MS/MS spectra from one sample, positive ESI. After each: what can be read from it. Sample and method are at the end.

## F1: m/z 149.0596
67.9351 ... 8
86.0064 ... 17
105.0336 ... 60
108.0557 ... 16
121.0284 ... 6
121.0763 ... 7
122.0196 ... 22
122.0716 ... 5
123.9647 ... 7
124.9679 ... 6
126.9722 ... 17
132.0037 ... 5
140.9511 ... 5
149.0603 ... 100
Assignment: C9H9O2+; most likely C9H8O2 as [M+H]+. No structure assigned. Observed at 5.6 min.

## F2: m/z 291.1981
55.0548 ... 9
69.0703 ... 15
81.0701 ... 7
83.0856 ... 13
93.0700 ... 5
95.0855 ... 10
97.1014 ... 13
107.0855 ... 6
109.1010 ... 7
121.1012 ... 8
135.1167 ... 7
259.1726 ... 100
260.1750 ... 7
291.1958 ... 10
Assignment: Candidate ion formulas, none certain: C15H31O3S+ 0.50. Precursor loses CH4O to 259.1726. Small ions: 97.1014 C7H13+, 83.0856 C6H11+, 81.0701 C6H9+, 69.0703 C5H9+, 55.0548 C4H7+. Observed at 5.6 min.

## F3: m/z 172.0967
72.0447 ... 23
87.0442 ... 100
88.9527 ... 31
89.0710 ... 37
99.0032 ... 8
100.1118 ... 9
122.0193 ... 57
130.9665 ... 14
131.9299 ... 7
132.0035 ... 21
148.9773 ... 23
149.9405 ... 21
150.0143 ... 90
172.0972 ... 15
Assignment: Best ion formula, uncertain: C8H14NO3+. Some main peaks are unassigned, so the spectrum may be mixed. Observed at 5.6 min.

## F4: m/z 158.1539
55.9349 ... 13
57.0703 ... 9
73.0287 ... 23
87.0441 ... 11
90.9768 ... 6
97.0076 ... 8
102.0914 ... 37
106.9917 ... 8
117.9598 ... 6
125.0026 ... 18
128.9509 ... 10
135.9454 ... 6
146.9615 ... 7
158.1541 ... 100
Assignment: C9H20NO+; most likely C9H19NO as [M+H]+. No structure assigned. Observed at 5.6 min.

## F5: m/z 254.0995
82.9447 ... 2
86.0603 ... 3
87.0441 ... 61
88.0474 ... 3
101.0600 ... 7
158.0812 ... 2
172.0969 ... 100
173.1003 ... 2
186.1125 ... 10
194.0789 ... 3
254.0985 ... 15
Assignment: [M+Na]+ of C10H17NO5; best candidate, uncertain: 2-[acetyl(2-acetyloxyethyl)amino]ethyl acetate, CC(=O)OCCN(CCOC(C)=O)C(C)=O. Likely class: Carboxylic acids and derivatives. Observed at 5.6 min.
Annotated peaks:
- 87.0441 = C4H7O2+ (C6H10NNaO3 lost)
- 101.0600 = C5H9O2+ (C5H8NNaO3 lost)
- 172.0969 = C8H14NO3+ (C2H3NaO2 lost)
- 186.1125 = C9H16NO3+ (CHNaO2 lost)
- 254.0985 = precursor
Candidates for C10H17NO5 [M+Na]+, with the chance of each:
- 2-[acetyl(2-acetyloxyethyl)amino]ethyl acetate, CC(=O)OCCN(CCOC(C)=O)C(C)=O, p=65%
- none of these, p=35%

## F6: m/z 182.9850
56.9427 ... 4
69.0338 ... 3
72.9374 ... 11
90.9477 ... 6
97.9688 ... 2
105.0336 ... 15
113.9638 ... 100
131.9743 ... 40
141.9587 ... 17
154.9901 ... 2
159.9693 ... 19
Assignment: Likely inorganic or metal-containing ion. Observed at 5.7 min.

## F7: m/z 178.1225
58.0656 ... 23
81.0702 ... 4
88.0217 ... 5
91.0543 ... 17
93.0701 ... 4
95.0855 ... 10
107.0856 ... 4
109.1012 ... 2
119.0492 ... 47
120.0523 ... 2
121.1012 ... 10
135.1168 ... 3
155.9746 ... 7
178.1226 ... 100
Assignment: C11H16NO+; most likely C11H16NO as [M]+. No structure assigned. Observed at 5.7 min.
Annotated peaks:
- 58.0656 = C3H8N+ (C8H8O lost)
- 81.0702 = C6H9+ (C5H7NO lost)
- 91.0543 = C7H7+ (C4H9NO lost)
- 93.0701 = C7H9+ (C4H7NO lost)
- 95.0855 = C7H11+ (C4H5NO lost)
- 107.0856 = C8H11+ (C3H5NO lost)
- 119.0492 = C8H7O+ (C3H9N lost)
- 121.1012 = C9H13+ (C2H3NO lost)
- 135.1168 = C10H15+ (HNCO lost)
- 178.1226 = precursor
Candidates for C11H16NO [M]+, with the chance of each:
- (2-formylphenyl)methyl-trimethylazanium, C[N+](C)(C)Cc1ccccc1C=O, p=26%
- trimethyl(phenacyl)azanium, C[N+](C)(C)CC(=O)c1ccccc1, p=14%
- (3-formylphenyl)methyl-trimethylazanium, C[N+](C)(C)Cc1cccc(C=O)c1, p=12%
- (4-formylphenyl)methyl-trimethylazanium, C[N+](C)(C)Cc1ccc(C=O)cc1, p=10%
- none of these, p=38%

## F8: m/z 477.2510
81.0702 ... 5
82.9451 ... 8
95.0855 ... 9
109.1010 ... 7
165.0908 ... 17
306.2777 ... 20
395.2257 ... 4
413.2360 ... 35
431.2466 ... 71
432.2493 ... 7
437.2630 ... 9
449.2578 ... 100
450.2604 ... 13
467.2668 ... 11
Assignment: Candidate ion formulas, none certain: C25H38N2O5P+ 0.51. Top candidate: [M+H]+ of C25H37N2O5P. If C25H38N2O5P+: fragments: 449.2578 C24H38N2O4P+, 431.2466 C24H36N2O3P+, 165.0908 C10H13O2+, 109.1010 C8H13+, 95.0855 C7H11+, 81.0702 C6H9+. Precursor loses CO to 449.2578, CH2O2 to 431.2466, CH2O2 + H2O to 413.2360. Observed at 5.7 min.

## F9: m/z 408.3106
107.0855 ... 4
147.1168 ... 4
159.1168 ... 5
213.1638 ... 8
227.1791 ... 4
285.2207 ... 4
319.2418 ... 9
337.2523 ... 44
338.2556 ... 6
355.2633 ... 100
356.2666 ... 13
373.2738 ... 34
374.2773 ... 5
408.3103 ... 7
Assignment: Tentatively 7alpha-hydroxy-3-oxo-5beta-cholan-24-oate, CC(CCC(=O)O)C1CCC2C3C(O)CC4CC(=O)CCC4(C)C3CCC12C or a related isomer (C24H38O4, [M+NH4]+). Likely class: Steroids and steroid derivatives. Observed at 5.8 min.
Annotated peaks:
- 159.1168 = C12H15+
- 213.1638 = C16H21+ (C8H21NO4 lost)
- 319.2418 = C24H31+ (H11NO4 lost)
- 337.2523 = C24H33O+ (H9NO3 lost)
- 355.2633 = C24H35O2+ (2 H2O + NH3 lost)
- 373.2738 = C24H37O3+ (H2O + NH3 lost)
- 408.3103 = precursor
Candidates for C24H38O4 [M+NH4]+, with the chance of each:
- Apocholic acid, CC(CCC(=O)O)C1CCC2=C3CCC4CC(O)CCC4(C)C3CC(O)C21C, p=30%
- 7alpha-hydroxy-3-oxo-5beta-cholan-24-oate, CC(CCC(=O)O)C1CCC2C3C(O)CC4CC(=O)CCC4(C)C3CCC12C, p=12%
- none of these, p=58%

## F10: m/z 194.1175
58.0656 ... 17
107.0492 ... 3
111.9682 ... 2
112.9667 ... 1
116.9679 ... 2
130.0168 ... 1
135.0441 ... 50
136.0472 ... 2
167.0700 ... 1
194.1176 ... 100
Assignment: [M]+ of C11H16NO2; best candidate, uncertain: (4-carboxyphenyl)methyl-trimethylazanium, C[N+](C)(C)Cc1ccc(C(=O)O)cc1. Observed at 5.8 min.
Annotated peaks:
- 58.0656 = C3H8N+ (C8H8O2 lost)
- 107.0492 = C7H7O+ (C4H9NO lost)
- 135.0441 = C8H7O2+ (C3H9N lost)
- 194.1176 = precursor
Candidates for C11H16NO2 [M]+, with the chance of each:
- (4-carboxyphenyl)methyl-trimethylazanium, C[N+](C)(C)Cc1ccc(C(=O)O)cc1, p=57%
- (3-carboxyphenyl)methyl-trimethylazanium, C[N+](C)(C)Cc1cccc(C(=O)O)c1, p=6%
- none of these, p=37%

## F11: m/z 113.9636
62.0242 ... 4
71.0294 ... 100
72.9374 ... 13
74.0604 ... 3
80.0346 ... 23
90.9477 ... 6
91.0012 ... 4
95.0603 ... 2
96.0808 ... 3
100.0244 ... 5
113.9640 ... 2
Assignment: Likely iron adduct ion: FeC2H4NO+. This scan alone may not settle the call. Observed at 5.8 min.

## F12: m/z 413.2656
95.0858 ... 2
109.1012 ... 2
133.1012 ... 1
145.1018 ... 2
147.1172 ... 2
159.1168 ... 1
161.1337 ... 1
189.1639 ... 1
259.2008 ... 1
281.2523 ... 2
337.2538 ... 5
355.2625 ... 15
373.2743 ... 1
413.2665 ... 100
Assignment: Tentatively 12-Ketolithocholic acid, CC(CCC(=O)O)C1CCC2C3CCC4CC(O)CCC4(C)C3CC(=O)C12C or a related isomer (C24H38O4, [M+Na]+). Likely class: Steroids and steroid derivatives. Observed at 5.8 min.
Annotated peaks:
- 95.0858 = C7H11+
- 109.1012 = C8H13+
- 133.1012 = C10H13+
- 145.1018 = C11H13+
- 147.1172 = C11H15+
- 159.1168 = C12H15+
- 189.1639 = C14H21+
- 337.2538 = C24H33O+ (H5NaO3 lost)
- 355.2625 = C24H35O2+ (H3NaO2 lost)
- 373.2743 = C24H37O3+ (HNaO lost)
- 413.2665 = precursor
Candidates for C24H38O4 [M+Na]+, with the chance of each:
- 12-Ketolithocholic acid, CC(CCC(=O)O)C1CCC2C3CCC4CC(O)CCC4(C)C3CC(=O)C12C, p=33%
- 3a,7k-chenodeoxy-cholic-acid, CC(CCC(=O)O)C1CCC2C3C(=O)CC4CC(O)CCC4(C)C3CCC12C, p=26%
- 12alpha-hydroxy-3-oxo-5beta-cholan-24-oate, CC(CCC(=O)O)C1CCC2C3CCC4CC(=O)CCC4(C)C3CC(O)C12C, p=4%
- 7beta-Hydroxy-12-oxo-5beta-cholan-24-oic Acid, CC(CCC(=O)O)C1CCC2C3C(O)CC4CCCCC4(C)C3CC(=O)C12C, p=4%
- none of these, p=33%

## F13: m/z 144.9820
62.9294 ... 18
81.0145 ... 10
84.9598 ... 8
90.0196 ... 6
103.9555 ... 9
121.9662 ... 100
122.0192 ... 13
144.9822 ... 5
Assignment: Likely inorganic or metal-containing ion. This scan alone may not settle the call. Observed at 5.8 min.

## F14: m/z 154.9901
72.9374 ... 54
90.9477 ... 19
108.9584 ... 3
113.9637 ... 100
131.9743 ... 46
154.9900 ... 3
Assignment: Likely inorganic or metal-containing ion. Observed at 5.9 min.

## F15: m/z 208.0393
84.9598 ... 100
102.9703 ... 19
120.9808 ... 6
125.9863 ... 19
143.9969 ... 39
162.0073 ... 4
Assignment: Likely calcium adduct ion: CaC7H10N3O2+. Observed at 5.9 min.

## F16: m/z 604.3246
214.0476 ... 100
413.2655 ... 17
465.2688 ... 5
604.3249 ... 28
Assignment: C34H47NNaO7+; most likely C34H47NO7 as [M+Na]+. No structure assigned. This scan alone may not settle the call. Observed at 5.9 min.
Annotated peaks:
- 214.0476 = C10H9NNaO3+
- 413.2655 = C24H38NaO4+ (C10H9NO3 lost)
- 604.3249 = precursor
Candidates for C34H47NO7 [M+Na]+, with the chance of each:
- CC(CCC(=O)O)C1CCC2C3C(O)CC4CC(OC(=O)CC5C(=O)Nc6ccccc65)CCC4(C)C3CC(O)C12C (in silico), p=12%
- none of these, p=88%

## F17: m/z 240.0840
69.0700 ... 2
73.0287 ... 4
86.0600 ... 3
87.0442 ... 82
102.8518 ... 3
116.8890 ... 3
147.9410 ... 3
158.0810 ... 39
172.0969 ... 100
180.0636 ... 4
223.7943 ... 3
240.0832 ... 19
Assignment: Best ion formula, uncertain: C9H15NNaO5+. This ion alone may not settle the call. Observed at 5.9 min.
Annotated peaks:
- 87.0442 = C4H7O2+ (C5H8NNaO3 lost)
- 158.0810 = C7H12NO3+ (C2H3NaO2 lost)
- 172.0969 = C8H14NO3+ (CHNaO2 lost)
- 180.0636 = C7H11NNaO3+ (C2H4O2 lost)
- 240.0832 = precursor

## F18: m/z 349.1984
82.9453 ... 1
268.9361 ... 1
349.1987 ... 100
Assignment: Composition C18H30NaO5+; not identified further. This ion alone may not settle the call. Observed at 5.9 min.

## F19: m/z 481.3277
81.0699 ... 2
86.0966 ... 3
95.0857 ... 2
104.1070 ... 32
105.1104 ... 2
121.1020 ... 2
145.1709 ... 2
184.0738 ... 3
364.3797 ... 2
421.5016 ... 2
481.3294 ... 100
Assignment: Composition C29H46NaO4+; not identified further. This ion alone may not settle the call. Observed at 5.9 min.

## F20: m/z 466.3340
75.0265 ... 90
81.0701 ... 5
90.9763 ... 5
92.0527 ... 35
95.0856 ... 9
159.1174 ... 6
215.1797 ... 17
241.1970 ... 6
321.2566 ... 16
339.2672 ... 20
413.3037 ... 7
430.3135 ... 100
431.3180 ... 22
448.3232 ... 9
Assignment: Tentatively CSCCNC(=O)CCC(C)C1CCC2C3CCC4CC(O)CCC4(C)C3CC(O)C12C or a related isomer (C27H47NO3S, [M+H]+). Likely class: Steroids and steroid derivatives. Observed at 6.0 min.
Annotated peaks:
- 75.0265 = C3H7S+
- 81.0701 = C6H9+
- 92.0527 = C3H10NS+
- 95.0856 = C7H11+
- 159.1174 = C12H15+
- 215.1797 = C16H23+
- 321.2566 = C24H33+ (C3H15NO3S lost)
- 339.2672 = C24H35O+ (C3H13NO2S lost)
- 430.3135 = C27H44NOS+ (2 H2O lost)
- 448.3232 = C27H46NO2S+ (H2O lost)
Candidates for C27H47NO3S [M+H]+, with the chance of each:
- CSCCNC(=O)CCC(C)C1CCC2C3CCC4CC(O)CCC4(C)C3CC(O)C12C, p=43%
- CSCCNC(=O)CCC(C)C1CCC2C3C(O)CC4CC(O)CCC4(C)C3CCC12C, p=19%
- none of these, p=38%

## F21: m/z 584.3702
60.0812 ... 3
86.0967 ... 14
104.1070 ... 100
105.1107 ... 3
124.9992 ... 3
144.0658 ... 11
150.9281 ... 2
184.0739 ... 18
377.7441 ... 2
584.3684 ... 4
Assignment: Best ion formula, uncertain: C31H55NO7P+. Likely class: Glycerophospholipids. Observed at 6.0 min.
Annotated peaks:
- 86.0967 = C5H12N+
- 104.1070 = C5H14NO+
- 144.0658 = C6H10NO3+
- 184.0739 = C5H15NO4P+
- 584.3684 = precursor

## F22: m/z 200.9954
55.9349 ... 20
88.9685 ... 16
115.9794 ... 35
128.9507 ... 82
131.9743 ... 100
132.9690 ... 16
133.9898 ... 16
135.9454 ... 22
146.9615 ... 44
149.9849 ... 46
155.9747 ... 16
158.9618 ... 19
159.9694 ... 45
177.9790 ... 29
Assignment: Likely inorganic or metal-containing ion. Observed at 6.0 min.

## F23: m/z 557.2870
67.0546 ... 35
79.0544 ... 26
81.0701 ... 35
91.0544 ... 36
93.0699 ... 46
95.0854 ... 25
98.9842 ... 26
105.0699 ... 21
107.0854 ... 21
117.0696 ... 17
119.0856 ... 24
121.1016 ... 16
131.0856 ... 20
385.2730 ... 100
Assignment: Tentatively the lipid LPG 22:6 (C28H45O9P, [M+H]+). Observed at 6.1 min.
Annotated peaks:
- 67.0546 = C5H7+
- 79.0544 = C6H7+
- 81.0701 = C6H9+
- 91.0544 = C7H7+
- 93.0699 = C7H9+
- 95.0854 = C7H11+
- 98.9842 = H4O4P+
- 105.0699 = C8H9+
- 107.0854 = C8H11+
- 117.0696 = C9H9+
- 119.0856 = C9H11+
- 121.1016 = C9H13+
- 131.0856 = C10H11+

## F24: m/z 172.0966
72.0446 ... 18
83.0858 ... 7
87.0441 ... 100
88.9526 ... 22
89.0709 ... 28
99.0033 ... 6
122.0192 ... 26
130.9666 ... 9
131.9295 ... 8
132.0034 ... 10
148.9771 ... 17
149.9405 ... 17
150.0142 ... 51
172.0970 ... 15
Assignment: Best ion formula, uncertain: C8H14NO3+. Observed at 6.1 min.

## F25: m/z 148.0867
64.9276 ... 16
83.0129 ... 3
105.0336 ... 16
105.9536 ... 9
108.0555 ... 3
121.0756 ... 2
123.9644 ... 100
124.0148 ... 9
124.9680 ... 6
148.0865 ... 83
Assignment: Best ion formula, uncertain: C8H10N3+. This ion alone may not settle the call. Observed at 6.1 min.

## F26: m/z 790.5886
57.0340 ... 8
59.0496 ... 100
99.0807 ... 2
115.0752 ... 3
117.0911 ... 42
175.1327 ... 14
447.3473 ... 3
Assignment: [M+NH4]+ of C39H80O14, probably CC(O)COC(C)COC(C)COC(C)COC(C)COC(C)COC(C)COC(C)COC(C)COC(C)COC(C)COC(C)COC(C)CO. Observed at 6.1 min.
Annotated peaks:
- 57.0340 = C3H5O+
- 59.0496 = C3H7O+
- 117.0911 = C6H13O2+
- 175.1327 = C9H19O3+
Candidates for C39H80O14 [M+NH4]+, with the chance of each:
- CC(O)COC(C)COC(C)COC(C)COC(C)COC(C)COC(C)COC(C)COC(C)COC(C)COC(C)COC(C)COC(C)CO, p=77%
- none of these, p=23%

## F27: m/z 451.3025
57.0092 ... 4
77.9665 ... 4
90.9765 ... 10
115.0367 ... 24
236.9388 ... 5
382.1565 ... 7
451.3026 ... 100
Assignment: C24H44NaO6+; most likely C24H44O6 as [M+Na]+. No structure assigned. Observed at 6.2 min.

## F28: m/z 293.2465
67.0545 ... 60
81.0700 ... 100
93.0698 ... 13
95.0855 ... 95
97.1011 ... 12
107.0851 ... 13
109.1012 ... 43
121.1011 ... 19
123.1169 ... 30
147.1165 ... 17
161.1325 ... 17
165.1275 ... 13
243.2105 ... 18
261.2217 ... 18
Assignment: Tentatively the lipid FA 18:3 methyl ester (C19H32O2, [M+H]+). Observed at 6.2 min.
Annotated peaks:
- 67.0545 = C5H7+
- 81.0700 = C6H9+
- 93.0698 = C7H9+
- 95.0855 = C7H11+ (C12H22O2 lost)
- 97.1011 = C7H13+ (C12H20O2 lost)
- 107.0851 = C8H11+ (C11H22O2 lost)
- 109.1012 = C8H13+ (C11H20O2 lost)
- 121.1011 = C9H13+ (C10H20O2 lost)
- 123.1169 = C9H15+ (C10H18O2 lost)
- 147.1165 = C11H15+ (C8H18O2 lost)
- 161.1325 = C12H17+ (C7H16O2 lost)
- 165.1275 = C11H17O+ (C8H16O lost)
- 243.2105 = C18H27+ (CH6O2 lost)
- 261.2217 = C18H29O+ (CH4O lost)

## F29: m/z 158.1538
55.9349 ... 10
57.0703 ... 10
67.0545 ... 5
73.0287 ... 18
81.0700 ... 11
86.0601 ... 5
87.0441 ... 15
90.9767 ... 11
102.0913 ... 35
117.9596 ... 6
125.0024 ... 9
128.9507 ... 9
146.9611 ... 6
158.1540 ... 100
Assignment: C9H20NO+; most likely C9H19NO as [M+H]+. No structure assigned. Observed at 6.2 min.

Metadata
Organism or sample type: Mus musculus
Acquired on: Q Exactive
Preparation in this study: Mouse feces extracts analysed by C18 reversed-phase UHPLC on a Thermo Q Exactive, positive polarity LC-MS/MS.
Material: feces
Medium: normal chow diet
Genotype: ob/ob leptin-deficient
Data set: SEED - Fpr1
Keywords: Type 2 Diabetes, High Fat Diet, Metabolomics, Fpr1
